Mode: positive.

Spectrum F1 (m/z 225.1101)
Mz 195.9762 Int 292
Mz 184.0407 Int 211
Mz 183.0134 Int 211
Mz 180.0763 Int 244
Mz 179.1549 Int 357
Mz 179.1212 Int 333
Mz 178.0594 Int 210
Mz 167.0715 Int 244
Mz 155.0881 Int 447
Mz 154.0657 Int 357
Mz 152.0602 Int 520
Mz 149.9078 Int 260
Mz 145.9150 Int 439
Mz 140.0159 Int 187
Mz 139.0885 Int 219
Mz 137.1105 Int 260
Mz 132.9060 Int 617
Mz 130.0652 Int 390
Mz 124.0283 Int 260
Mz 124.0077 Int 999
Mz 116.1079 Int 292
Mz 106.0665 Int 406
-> Best ion formula, uncertain: C10H18NaO4+. This spectrum alone may not be enough to confirm it. Much of the strong signal is not assigned to this ion. tR 2.6 min. Energy setting: 15.

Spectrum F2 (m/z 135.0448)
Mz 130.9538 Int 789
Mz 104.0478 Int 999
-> Best ion formula, uncertain: C8H7O2+. This scan alone may not settle the call. Much of the strong signal is not assigned to this ion. tR 2.6 min. Energy setting: 15.

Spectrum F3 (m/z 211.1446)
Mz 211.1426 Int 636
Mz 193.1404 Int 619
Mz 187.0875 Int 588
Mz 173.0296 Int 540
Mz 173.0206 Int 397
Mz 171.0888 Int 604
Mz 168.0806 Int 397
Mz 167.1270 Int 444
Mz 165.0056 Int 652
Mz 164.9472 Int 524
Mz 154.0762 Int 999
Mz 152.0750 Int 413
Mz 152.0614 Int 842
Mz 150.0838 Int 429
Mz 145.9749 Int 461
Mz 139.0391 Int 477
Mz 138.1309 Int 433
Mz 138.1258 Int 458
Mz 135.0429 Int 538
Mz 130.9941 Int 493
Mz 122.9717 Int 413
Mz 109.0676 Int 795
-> Ion formula C11H19N2O2+; adduct and structure open. This scan alone may not settle the call. Much of the strong signal is not assigned to this ion. tR 2.6 min. Energy setting: 15.

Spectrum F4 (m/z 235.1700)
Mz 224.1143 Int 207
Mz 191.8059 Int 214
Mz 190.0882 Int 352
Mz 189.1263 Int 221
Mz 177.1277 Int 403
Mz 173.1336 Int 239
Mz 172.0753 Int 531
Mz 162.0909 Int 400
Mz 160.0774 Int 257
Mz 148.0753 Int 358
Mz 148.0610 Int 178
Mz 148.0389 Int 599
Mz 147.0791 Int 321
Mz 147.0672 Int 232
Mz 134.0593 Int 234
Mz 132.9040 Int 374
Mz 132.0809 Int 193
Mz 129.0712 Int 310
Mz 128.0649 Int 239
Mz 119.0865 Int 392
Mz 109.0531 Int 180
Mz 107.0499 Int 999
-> Best ion formula, uncertain: C15H23O2+. Much of the strong signal is not assigned to this ion. tR 2.7 min. Energy setting: 15.

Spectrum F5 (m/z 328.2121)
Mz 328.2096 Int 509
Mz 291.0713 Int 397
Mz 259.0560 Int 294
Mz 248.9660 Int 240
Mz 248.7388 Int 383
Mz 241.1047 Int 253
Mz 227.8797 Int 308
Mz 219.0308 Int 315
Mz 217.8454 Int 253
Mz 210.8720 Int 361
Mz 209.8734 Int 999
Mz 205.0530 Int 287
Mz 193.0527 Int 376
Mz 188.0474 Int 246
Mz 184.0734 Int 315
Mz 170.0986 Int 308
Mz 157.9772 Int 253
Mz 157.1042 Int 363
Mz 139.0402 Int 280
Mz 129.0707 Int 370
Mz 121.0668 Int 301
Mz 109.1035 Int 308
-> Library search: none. No confident formula. By mass alone: 129.0707 C10H9+. tR 2.7 min. Energy setting: 15.

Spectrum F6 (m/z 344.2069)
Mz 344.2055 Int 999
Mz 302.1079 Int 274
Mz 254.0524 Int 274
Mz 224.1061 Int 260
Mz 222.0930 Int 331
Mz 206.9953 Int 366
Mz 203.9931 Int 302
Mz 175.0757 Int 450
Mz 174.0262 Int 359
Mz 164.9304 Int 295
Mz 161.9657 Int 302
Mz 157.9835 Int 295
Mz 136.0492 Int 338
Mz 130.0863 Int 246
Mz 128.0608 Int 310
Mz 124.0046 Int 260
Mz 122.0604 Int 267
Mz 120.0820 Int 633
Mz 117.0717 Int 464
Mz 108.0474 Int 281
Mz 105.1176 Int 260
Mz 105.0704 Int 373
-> Ion formula C17H30NO6+; adduct and structure open. This scan alone may not settle the call. Much of the strong signal is not assigned to this ion. tR 2.7 min. Energy setting: 15.

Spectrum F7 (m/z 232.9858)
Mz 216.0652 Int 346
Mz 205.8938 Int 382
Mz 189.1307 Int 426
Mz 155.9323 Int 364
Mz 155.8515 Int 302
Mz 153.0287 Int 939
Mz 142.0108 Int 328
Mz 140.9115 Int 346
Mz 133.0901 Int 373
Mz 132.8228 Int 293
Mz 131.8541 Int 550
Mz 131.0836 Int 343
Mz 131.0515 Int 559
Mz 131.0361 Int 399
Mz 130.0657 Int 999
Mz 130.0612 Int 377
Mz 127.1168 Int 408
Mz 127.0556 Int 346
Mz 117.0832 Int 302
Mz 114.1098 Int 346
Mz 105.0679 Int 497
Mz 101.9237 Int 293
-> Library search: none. No confident formula. Precursor loses SO3 to 153.0287. tR 2.8 min. Energy setting: 15.

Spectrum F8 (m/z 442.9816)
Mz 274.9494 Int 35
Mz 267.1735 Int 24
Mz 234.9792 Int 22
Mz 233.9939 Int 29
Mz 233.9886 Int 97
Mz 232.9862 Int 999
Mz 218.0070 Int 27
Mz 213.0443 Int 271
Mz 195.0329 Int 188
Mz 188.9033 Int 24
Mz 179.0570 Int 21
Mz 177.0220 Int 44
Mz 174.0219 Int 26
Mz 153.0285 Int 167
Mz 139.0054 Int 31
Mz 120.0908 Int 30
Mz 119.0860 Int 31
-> Reads as inorganic or metal-containing ion. tR 2.8 min. Energy setting: 15.

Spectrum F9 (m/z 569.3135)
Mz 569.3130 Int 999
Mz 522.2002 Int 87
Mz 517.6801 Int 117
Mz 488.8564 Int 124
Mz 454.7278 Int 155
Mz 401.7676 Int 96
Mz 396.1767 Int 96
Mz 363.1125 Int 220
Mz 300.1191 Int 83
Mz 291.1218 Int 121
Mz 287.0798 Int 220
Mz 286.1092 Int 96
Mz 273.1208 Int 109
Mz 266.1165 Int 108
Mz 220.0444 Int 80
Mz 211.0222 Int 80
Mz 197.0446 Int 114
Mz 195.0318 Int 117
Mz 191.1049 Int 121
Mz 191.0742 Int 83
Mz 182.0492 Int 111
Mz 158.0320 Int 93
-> Best ion formula, uncertain: C24H50NaO13+. Another ion of the same compound would help confirm this. tR 2.8 min. Energy setting: 15.

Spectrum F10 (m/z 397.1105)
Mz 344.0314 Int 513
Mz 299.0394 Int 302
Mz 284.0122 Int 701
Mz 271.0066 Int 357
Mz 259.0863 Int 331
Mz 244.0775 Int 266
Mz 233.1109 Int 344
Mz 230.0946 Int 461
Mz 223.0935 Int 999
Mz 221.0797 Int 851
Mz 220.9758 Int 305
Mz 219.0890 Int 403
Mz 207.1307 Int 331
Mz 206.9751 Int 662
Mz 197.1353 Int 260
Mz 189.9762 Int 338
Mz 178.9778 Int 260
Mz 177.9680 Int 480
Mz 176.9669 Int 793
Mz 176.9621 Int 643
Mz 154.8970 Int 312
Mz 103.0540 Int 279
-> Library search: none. No confident formula. Precursor loses C6H8O6 to 221.0797. tR 2.8 min. Energy setting: 15.

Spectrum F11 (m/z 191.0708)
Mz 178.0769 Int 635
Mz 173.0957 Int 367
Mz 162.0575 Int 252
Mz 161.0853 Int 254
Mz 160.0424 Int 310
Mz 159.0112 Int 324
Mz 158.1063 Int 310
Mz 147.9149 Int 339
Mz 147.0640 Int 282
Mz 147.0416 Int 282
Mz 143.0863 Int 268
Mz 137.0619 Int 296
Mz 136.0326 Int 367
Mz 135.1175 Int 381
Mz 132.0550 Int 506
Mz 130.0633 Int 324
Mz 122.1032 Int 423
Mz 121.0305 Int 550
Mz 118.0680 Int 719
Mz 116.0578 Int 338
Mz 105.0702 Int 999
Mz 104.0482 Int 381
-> Best ion formula, uncertain: C11H11O3+. Much of the strong signal is not assigned to this ion. tR 2.9 min. Energy setting: 15.

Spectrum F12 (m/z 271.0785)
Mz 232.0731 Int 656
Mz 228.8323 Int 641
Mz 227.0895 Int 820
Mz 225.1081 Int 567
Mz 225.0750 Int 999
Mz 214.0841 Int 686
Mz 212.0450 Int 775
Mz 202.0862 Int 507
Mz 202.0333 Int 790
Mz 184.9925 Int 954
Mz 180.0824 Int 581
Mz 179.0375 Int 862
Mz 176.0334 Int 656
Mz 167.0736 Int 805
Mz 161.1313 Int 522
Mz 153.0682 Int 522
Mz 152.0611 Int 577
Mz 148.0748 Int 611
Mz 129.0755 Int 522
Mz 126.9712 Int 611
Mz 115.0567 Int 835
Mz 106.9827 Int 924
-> Best ion formula, uncertain: C15H12NO4+. The selected precursor is its M+1 isotope peak. tR 2.9 min. Energy setting: 15.

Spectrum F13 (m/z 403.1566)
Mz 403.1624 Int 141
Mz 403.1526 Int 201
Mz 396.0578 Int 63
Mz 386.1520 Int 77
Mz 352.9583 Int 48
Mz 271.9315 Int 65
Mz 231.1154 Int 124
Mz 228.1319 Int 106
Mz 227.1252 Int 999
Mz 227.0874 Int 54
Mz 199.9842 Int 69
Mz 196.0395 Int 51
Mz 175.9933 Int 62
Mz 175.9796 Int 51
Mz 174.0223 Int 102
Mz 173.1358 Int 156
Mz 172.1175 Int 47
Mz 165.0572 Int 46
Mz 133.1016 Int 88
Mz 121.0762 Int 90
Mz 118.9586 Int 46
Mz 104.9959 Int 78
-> Ion formula C16H28NaO10+; adduct and structure open. This scan alone may not settle the call. tR 2.9 min. Energy setting: 15.
Peak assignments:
- 133.1016 C10H13+
- 227.0874 C9H16NaO5+ (C7H12O5 lost)
- 227.1252 C10H20NaO4+ (C6H8O6 lost)
- 403.1624 C16H28NaO10+ precursor

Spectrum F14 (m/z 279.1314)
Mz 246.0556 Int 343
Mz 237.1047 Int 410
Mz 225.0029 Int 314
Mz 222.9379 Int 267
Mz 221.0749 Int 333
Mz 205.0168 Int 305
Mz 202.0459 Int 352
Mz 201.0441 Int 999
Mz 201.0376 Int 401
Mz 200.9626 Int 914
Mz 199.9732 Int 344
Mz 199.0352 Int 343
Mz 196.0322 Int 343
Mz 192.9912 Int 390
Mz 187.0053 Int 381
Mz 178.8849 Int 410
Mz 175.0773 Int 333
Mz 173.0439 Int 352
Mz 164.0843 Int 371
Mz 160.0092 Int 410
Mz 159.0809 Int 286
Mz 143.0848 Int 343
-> Ion formula C12H20N2NaO4+; adduct and structure open. This scan alone may not settle the call. Much of the strong signal is not assigned to this ion. tR 2.9 min. Energy setting: 15.

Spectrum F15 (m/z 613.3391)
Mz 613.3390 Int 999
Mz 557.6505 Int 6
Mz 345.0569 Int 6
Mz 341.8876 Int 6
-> Best ion formula, uncertain: C26H54NaO14+. Another ion of the same compound would help confirm this. tR 3.0 min. Energy setting: 15.

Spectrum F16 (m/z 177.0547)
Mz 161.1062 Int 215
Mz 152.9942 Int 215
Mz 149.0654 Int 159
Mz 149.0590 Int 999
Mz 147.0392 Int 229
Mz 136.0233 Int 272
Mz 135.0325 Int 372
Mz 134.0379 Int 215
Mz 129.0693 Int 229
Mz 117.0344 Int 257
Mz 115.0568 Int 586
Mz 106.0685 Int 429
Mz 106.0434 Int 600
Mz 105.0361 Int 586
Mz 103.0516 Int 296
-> Best ion formula, uncertain: C10H9O3+. Much of the strong signal is not assigned to this ion. tR 3.0 min. Energy setting: 15.

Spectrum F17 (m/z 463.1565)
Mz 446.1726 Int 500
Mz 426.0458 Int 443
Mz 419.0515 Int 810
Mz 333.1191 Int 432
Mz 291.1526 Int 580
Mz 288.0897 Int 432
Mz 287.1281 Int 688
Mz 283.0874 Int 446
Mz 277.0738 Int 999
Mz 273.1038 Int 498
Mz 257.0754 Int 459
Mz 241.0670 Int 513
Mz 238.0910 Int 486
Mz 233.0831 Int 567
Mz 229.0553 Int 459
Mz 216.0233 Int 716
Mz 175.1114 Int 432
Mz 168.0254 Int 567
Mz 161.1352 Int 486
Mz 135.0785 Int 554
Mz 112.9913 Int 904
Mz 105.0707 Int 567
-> Ion formula C21H28NaO10+; adduct and structure open. This scan alone may not settle the call. Much of the strong signal is not assigned to this ion. tR 3.1 min. Energy setting: 15.

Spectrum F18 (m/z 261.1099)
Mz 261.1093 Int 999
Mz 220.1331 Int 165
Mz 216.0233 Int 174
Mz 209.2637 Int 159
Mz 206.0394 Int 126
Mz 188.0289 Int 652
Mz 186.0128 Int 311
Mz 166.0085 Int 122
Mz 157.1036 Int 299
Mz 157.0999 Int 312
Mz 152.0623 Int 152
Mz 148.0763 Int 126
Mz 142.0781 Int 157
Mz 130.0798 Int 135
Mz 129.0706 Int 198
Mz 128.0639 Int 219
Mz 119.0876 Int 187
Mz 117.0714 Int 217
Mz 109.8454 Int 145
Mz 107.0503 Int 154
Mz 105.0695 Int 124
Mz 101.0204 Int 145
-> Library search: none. No confident formula. By mass alone: 107.0503 C7H7O+. tR 3.1 min. Energy setting: 15.

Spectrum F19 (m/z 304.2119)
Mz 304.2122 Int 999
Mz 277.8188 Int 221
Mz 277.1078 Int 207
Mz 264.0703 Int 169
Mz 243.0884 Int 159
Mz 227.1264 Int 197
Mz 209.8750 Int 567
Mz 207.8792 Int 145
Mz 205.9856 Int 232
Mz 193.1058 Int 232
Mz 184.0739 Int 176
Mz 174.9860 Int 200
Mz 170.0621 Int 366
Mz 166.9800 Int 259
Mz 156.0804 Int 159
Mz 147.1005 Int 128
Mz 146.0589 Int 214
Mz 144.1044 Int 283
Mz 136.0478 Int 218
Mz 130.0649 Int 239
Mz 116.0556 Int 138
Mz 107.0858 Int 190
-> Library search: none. No confident formula. By mass alone: 107.0858 C8H11+. tR 3.1 min. Energy setting: 15.

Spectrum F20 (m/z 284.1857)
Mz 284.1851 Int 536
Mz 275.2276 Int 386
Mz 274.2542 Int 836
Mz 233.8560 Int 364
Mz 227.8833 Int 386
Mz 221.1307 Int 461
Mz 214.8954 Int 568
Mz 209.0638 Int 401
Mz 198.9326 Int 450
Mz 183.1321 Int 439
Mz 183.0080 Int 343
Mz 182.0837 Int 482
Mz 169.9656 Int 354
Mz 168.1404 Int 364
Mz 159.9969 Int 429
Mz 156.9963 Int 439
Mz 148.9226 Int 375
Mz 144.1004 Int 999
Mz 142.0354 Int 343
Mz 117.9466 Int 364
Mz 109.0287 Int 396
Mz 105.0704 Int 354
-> Best ion formula, uncertain: C15H26NO4+. Much of the strong signal is not assigned to this ion. tR 3.2 min. Energy setting: 15.

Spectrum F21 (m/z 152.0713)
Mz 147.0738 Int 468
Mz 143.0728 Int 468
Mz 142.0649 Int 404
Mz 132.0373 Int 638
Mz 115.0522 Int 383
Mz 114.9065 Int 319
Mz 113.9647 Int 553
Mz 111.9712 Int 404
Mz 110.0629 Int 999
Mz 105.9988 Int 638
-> Ion formula C8H10NO2+; adduct and structure open. This scan alone may not settle the call. Much of the strong signal is not assigned to this ion. tR 3.2 min. Energy setting: 15.

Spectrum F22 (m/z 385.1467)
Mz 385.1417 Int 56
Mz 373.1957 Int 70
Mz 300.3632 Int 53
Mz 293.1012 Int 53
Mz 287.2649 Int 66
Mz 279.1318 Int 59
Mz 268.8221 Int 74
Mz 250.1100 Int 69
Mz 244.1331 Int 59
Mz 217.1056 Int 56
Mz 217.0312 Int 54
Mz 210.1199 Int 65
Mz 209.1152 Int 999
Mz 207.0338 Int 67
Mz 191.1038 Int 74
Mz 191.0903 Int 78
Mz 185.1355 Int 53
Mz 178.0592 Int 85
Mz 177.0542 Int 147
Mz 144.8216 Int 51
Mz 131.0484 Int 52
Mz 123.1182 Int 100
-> Best ion formula, uncertain: C16H26NaO9+. Another ion of the same compound would help confirm this. tR 3.2 min. Energy setting: 15.
Peak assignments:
- 123.1182 C9H15+
- 131.0484 C9H7O+
- 177.0542 C10H9O3+
- 191.0903 C8H15O5+ (C8H11NaO4 lost)
- 191.1038 C10H16NaO2+ (C6H10O7 lost)
- 209.1152 C10H18NaO3+ (C6H8O6 lost)
- 217.0312 C6H10NaO7+ (C10H16O2 lost)

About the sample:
MS platform: Waters SYNAPT G2-S
